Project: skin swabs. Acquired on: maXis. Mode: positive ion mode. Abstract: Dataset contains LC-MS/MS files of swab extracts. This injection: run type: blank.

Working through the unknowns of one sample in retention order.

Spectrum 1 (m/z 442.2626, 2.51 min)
- TOP: 398.2388 [C17H36NO9+ loss of C2H4O] / 442.2640 [C19H40NO10+ (precursor)]
- HIGH: 204.1230 [C9H18NO4+] / 248.1485 [C11H22NO5+] / 292.1767 [C13H26NO6+]
- MID: 160.0955 [C7H14NO3+] / 336.2000 [C15H30NO7+] / 399.2371
- LOW: 89.0596 [C4H9O2+] / 116.0694 [C5H10NO2+] / 132.1018 [C6H14NO2+] / 133.0751 / 161.1134 / 220.1530 [C10H22NO4+] / 249.1674 / 280.1129 / 293.1871 / 324.1057 / 327.2020 [C14H31O8+] / 365.7310 / 370.2414 [C16H36NO8+ loss of C3H4O2] / 380.2273 [C17H34NO8+ loss of C2H6O2] / 381.2299 / 403.9489 / 414.2595 / 424.2538 [C19H38NO9+ loss of H2O] / 425.2546 / 428.2432
Annotation: Ion C19H40NO10+, likely [M+H]+ of C19H39NO10; structure open. This scan alone may not settle the call. Estimated probability 0.77.
Ranked candidates for C19H39NO10 [M+H]+: 0.13 O=CN(CCOCCOCCOCCO)CCOCCOCCOCCOCCO (in silico); 0.87 none of these

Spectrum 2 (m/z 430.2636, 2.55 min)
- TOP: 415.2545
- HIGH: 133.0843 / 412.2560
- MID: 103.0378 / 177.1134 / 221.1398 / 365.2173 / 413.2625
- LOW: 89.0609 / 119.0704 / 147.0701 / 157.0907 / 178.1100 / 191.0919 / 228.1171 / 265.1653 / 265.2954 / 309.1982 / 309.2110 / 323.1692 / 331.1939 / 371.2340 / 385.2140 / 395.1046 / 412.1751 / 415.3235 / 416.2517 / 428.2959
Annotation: Neutral losses: H2O to 412.2560. Fragments with one fitting formula: 103.0378 C4H7O3+, 89.0609 C4H9O2+.

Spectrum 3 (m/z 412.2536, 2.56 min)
- TOP: 133.0878 / 412.2578 [C18H38NO9+ (precursor)]
- MID: 86.0595 [C4H8NO+] / 89.0599 [C4H9O2+] / 113.0575 / 133.1250 / 158.0829 / 177.1205 / 218.1402 [C10H20NO4+] / 265.1808 [C16H25O3+] / 283.1760 [C12H27O7+] / 328.8881 / 370.2476 / 392.2948 / 397.2436
- LOW: 89.0389 [C7H5+] / 221.1383 [C10H21O5+] / 263.1449 / 327.2022 [C14H31O8+ loss of C4H7NO] / 341.2392 / 350.2206 [C16H32NO7+ loss of C2H6O2] / 394.3042 / 398.2350 [C17H36NO9+ loss of CH2]
Annotation: Best ion formula, uncertain: C18H38NO9+. This ion alone may not settle the call. Estimated probability 0.85.
